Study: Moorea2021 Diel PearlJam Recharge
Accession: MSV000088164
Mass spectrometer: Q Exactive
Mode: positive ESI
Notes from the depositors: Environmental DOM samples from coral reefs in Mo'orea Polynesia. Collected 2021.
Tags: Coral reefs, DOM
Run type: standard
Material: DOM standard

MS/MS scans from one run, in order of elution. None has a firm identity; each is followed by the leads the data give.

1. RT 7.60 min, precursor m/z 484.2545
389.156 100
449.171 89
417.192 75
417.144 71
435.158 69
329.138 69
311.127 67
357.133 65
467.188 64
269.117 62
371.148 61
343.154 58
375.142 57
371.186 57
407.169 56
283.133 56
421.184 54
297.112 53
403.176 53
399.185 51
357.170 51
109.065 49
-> The ion is C24H38NO9+.

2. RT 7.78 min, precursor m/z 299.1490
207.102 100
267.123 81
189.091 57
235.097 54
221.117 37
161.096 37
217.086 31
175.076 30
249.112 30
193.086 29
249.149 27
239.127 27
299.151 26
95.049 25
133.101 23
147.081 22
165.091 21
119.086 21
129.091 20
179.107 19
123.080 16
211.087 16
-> C15H23O6+; most likely C15H22O6 as [M+H]+. No structure assigned.
Peaks:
  299.151 C15H23O6+ (precursor)
  267.123 C14H19O5+ (CH4O lost)
  249.112 C14H17O4+ (CH6O2 lost)
  239.127 C13H19O4+ (C2H4O2 lost)
  235.097 C13H15O4+ (C2H8O2 lost)
  221.117 C13H17O3+ (C2H6O3 lost)
  217.086 C13H13O3+ (C2H10O3 lost)
  207.102 C12H15O3+ (C3H8O3 lost)
  193.086 C11H13O3+
  189.091 C12H13O2+
  179.107 C11H15O2+
  165.091 C10H13O2+
  161.096 C11H13O+
  147.081 C10H11O+
  133.101 C10H13+
  129.091 C7H13O2+
  123.080 C8H11O+
  119.086 C9H11+
  95.049 C6H7O+

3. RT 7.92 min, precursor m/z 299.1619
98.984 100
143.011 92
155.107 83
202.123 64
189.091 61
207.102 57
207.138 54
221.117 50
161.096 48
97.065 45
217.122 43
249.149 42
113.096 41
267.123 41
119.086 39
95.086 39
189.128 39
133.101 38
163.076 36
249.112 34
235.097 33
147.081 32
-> C12H28O6P+; most likely C12H27O6P as [M+H]+. No structure assigned. This scan alone may not settle the call.
Peaks:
  163.076 C10H11O2+
  161.096 C11H13O+
  155.107 C9H15O2+
  147.081 C10H11O+
  143.011 C2H8O5P+
  133.101 C10H13+
  119.086 C9H11+
  113.096 C7H13O+
  98.984 H4O4P+
  97.065 C6H9O+
  95.086 C7H11+

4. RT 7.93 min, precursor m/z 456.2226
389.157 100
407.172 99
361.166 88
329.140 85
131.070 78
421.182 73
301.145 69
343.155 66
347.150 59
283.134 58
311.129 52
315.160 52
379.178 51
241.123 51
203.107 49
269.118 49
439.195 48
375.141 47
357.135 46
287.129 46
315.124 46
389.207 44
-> The ion is C22H34NO9+.

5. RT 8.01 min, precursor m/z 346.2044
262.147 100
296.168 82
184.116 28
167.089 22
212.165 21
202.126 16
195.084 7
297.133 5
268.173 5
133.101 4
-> C17H32NO4S+; most likely C17H31NO4S as [M+H]+. No structure assigned.
Peaks:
  296.168 C16H26NO2S+ (CH6O2 lost)
  268.173 C15H26NOS+ (C2H6O3 lost)
  262.147 C12H24NO3S+ (C5H8O lost)
  212.165 C12H22NO2+
  202.126 C10H20NOS+
  184.116 C10H18NS+
  167.089 C10H15S+
  133.101 C10H13+

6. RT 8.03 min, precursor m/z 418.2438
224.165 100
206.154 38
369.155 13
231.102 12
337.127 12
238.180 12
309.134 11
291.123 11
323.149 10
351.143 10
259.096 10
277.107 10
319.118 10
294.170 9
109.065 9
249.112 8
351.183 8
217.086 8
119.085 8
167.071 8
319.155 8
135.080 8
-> Losses from the precursor: C6H12O6 to 238.180. By mass alone: 167.071 C9H11O3+, 135.080 C9H11O+, 119.085 C9H11+, 109.065 C7H9O+. Ranked ion formulas (unconfirmed): C20H36NO8+, score 0.28.

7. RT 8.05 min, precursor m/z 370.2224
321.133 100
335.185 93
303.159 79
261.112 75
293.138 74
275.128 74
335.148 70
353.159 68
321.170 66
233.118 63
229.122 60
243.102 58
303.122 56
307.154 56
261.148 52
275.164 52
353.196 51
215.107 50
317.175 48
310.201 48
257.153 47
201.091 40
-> The ion is C19H32NO6+.
Peaks:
  353.196 C19H29O6+ (NH3 lost)
  335.185 C19H27O5+ (H2O + NH3 lost)
  321.170 C18H25O5+ (CH7NO lost)
  317.175 C19H25O4+ (2 H2O + NH3 lost)
  310.201 C17H28NO4+ (C2H4O2 lost)
  307.154 C17H23O5+ (C2H9NO lost)
  303.159 C18H23O4+ (CH9NO2 lost)
  293.138 C16H21O5+ (C3H11NO lost)
  275.164 C17H23O3+ (C2H9NO3 lost)
  275.128 C16H19O4+ (C3H13NO2 lost)
  261.148 C16H21O3+
  257.153 C17H21O2+
  201.091 C13H13O2+

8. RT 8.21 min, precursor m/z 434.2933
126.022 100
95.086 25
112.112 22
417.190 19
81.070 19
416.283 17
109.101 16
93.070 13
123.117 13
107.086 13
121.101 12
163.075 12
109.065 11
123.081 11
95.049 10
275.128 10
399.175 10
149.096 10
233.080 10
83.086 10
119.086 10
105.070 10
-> C22H44NO5S+; most likely C22H43NO5S as [M+H]+. No structure assigned. Class: Fatty Acyls.
Peaks:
  416.283 C22H42NO4S+ (H2O lost)
  163.075 C10H11O2+
  149.096 C10H13O+
  126.022 C2H8NO3S+
  123.117 C9H15+
  123.081 C8H11O+
  121.101 C9H13+
  119.086 C9H11+
  112.112 C7H14N+
  109.101 C8H13+
  109.065 C7H9O+
  107.086 C8H11+
  105.070 C8H9+
  95.086 C7H11+
  95.049 C6H7O+
  93.070 C7H9+
  83.086 C6H11+
  81.070 C6H9+

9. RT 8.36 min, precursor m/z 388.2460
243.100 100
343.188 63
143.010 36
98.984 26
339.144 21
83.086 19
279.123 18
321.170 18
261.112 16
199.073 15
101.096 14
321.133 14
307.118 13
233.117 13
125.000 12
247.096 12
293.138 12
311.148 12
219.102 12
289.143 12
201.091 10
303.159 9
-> Likely calcium adduct ion: CaC15H39N3O4Na+.

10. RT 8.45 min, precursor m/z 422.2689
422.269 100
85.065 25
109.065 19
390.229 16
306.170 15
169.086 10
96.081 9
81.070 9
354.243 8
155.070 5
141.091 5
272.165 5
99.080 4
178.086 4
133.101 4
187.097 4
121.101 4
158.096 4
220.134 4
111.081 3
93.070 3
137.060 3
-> Tentative composition C27H36NO3+.
Peaks:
  422.269 C27H36NO3+ (precursor)
  354.243 C23H32NO2+ (C4H4O lost)
  272.165 C17H22NO2+
  220.134 C13H18NO2+
  178.086 C10H12NO2+
  169.086 C9H13O3+
  158.096 C11H12N+
  155.070 C8H11O3+
  141.091 C8H13O2+
  137.060 C8H9O2+
  133.101 C10H13+
  121.101 C9H13+
  111.081 C7H11O+
  109.065 C7H9O+
  99.080 C6H11O+
  96.081 C6H10N+
  93.070 C7H9+
  85.065 C5H9O+
  81.070 C6H9+

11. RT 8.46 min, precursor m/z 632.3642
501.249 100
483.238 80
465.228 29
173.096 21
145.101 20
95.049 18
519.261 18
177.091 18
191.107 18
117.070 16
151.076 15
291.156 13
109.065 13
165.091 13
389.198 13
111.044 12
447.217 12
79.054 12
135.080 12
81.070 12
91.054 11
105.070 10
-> By mass alone: 145.101 C11H13+, 135.080 C9H11O+, 117.070 C9H9+, 111.044 C6H7O2+, 109.065 C7H9O+, 105.070 C8H9+, 95.049 C6H7O+, 91.054 C7H7+, 81.070 C6H9+, 79.054 C6H7+.

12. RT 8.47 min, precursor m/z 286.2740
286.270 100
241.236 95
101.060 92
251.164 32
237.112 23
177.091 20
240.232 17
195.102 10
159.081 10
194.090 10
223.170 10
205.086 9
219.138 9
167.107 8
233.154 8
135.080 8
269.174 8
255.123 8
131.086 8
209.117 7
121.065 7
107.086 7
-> Losses from the precursor: C2H6O to 240.232. By mass alone: 101.060 C5H9O2+.

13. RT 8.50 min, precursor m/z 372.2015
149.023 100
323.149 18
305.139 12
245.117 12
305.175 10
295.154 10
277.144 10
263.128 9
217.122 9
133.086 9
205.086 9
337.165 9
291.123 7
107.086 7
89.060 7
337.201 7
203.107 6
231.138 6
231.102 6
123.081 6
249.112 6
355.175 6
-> C18H30NO7+; most likely C18H26O7 as [M+NH4]+. No structure assigned.
Peaks:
  355.175 C18H27O7+ (NH3 lost)
  337.165 C18H25O6+ (H2O + NH3 lost)
  323.149 C17H23O6+ (CH7NO lost)
  305.139 C17H21O5+ (CH9NO2 lost)
  295.154 C16H23O5+ (C2H7NO2 lost)
  291.123 C16H19O5+ (C2H11NO2 lost)
  277.144 C16H21O4+ (C2H9NO3 lost)
  263.128 C15H19O4+
  245.117 C15H17O3+
  231.138 C15H19O2+
  203.107 C13H15O2+
  149.023 C8H5O3+
  133.086 C6H13O3+
  123.081 C8H11O+
  107.086 C8H11+
  89.060 C4H9O2+

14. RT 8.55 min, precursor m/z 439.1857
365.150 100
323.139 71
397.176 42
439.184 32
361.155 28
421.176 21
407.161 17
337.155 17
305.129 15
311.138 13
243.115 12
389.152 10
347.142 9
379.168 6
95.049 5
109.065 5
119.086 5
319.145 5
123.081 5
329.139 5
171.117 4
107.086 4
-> C24H27N2O6+; most likely C24H26N2O6 as [M+H]+. No structure assigned.
Peaks:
  439.184 C24H27N2O6+ (precursor)
  421.176 C24H25N2O5+ (H2O lost)
  407.161 C23H23N2O5+ (CH4O lost)
  397.176 C22H25N2O5+ (C2H2O lost)
  365.150 C21H21N2O4+ (C3H6O2 lost)
  361.155 C22H21N2O3+ (C2H6O3 lost)
  337.155 C20H21N2O3+
  329.139 C19H21O5+
  323.139 C19H19N2O3+
  319.145 C20H19N2O2+
  305.129 C19H17N2O2+
  171.117 C13H15+
  123.081 C8H11O+
  119.086 C9H11+
  109.065 C7H9O+
  107.086 C8H11+
  95.049 C6H7O+

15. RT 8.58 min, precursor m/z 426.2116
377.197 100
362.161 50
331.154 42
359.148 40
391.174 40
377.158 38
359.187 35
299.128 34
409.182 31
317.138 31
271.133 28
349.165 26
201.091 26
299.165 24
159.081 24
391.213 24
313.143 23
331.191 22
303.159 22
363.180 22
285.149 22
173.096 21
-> The ion is C21H32NO8+.
Peaks:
  391.174 C21H27O7+ (H2O + NH3 lost)
  363.180 C20H27O6+ (CH5NO2 lost)
  362.161 C19H24NO6+ (C2H8O2 lost)
  359.148 C20H23O6+ (CH9NO2 lost)
  349.165 C19H25O6+ (C2H7NO2 lost)
  331.191 C20H27O4+ (CH5NO4 lost)
  331.154 C19H23O5+ (C2H9NO3 lost)
  317.138 C18H21O5+
  313.143 C19H21O4+
  303.159 C18H23O4+
  299.165 C19H23O3+
  299.128 C18H19O4+
  285.149 C18H21O3+
  201.091 C13H13O2+
  173.096 C12H13O+
  159.081 C11H11O+

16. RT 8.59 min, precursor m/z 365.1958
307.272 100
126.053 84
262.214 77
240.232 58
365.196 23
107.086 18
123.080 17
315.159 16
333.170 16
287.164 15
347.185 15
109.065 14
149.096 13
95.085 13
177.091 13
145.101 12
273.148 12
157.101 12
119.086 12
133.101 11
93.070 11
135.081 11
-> C20H29O6+; most likely C20H28O6 as [M+H]+. No structure assigned.

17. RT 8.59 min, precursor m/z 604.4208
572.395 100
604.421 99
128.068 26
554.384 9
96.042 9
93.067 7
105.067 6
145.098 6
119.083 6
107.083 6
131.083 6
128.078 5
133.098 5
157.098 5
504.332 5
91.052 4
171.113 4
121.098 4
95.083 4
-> The ion is C35H58NO7+. This scan alone may not settle the call.
Peaks:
  604.421 C35H58NO7+ (precursor)
  572.395 C34H54NO6+ (CH4O lost)
  554.384 C34H52NO5+ (CH6O2 lost)
  504.332 C29H46NO6+

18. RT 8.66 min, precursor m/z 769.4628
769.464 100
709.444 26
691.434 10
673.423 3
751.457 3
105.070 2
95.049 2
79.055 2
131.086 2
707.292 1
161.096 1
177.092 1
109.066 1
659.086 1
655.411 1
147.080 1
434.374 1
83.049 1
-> Losses from the precursor: C2H4O2 to 709.444. By mass alone: 131.086 C10H11+, 105.070 C8H9+, 95.049 C6H7O+, 79.055 C6H7+.

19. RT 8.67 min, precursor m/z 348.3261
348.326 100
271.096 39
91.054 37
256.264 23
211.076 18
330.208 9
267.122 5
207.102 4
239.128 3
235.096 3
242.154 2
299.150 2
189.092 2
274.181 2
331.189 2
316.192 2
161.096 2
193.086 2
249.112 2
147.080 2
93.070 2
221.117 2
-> C23H42NO+; most likely C23H42NO as [M]+. No structure assigned.

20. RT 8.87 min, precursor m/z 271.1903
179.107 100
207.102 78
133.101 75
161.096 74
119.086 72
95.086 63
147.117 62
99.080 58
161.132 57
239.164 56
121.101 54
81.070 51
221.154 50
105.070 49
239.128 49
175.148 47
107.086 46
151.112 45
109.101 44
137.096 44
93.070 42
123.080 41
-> C15H27O4+; most likely C15H26O4 as [M+H]+. No structure assigned.
Peaks:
  239.164 C14H23O3+ (CH4O lost)
  221.154 C14H21O2+ (CH6O2 lost)
  175.148 C13H19+ (C2H8O4 lost)
  161.132 C12H17+
  151.112 C10H15O+
  147.117 C11H15+
  137.096 C9H13O+
  133.101 C10H13+
  123.080 C8H11O+
  121.101 C9H13+
  119.086 C9H11+
  109.101 C8H13+
  107.086 C8H11+
  105.070 C8H9+
  99.080 C6H11O+
  95.086 C7H11+
  93.070 C7H9+
  81.070 C6H9+

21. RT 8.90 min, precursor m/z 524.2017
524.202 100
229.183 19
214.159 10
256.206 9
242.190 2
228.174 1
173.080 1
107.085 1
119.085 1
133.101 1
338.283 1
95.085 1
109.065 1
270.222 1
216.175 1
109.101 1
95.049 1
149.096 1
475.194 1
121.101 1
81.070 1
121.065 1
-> By mass alone: 133.101 C10H13+, 119.085 C9H11+, 109.065 C7H9O+, 107.085 C8H11+, 95.085 C7H11+, 95.049 C6H7O+.

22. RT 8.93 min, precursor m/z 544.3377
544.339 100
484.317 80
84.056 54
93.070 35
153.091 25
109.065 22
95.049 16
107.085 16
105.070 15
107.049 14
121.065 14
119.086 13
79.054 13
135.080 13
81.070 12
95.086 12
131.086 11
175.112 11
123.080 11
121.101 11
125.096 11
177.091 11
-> C30H46N3O6+; most likely C30H45N3O6 as [M+H]+. No structure assigned.
Peaks:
  544.339 C30H46N3O6+ (precursor)
  484.317 C28H42N3O4+ (C2H4O2 lost)
  177.091 C11H13O2+
  175.112 C12H15O+
  153.091 C9H13O2+
  135.080 C9H11O+
  131.086 C10H11+
  125.096 C8H13O+
  123.080 C8H11O+
  121.101 C9H13+
  121.065 C8H9O+
  119.086 C9H11+
  109.065 C7H9O+
  107.085 C8H11+
  107.049 C7H7O+
  105.070 C8H9+
  95.086 C7H11+
  95.049 C6H7O+
  93.070 C7H9+
  84.056 C3H6N3+
  81.070 C6H9+
  79.054 C6H7+
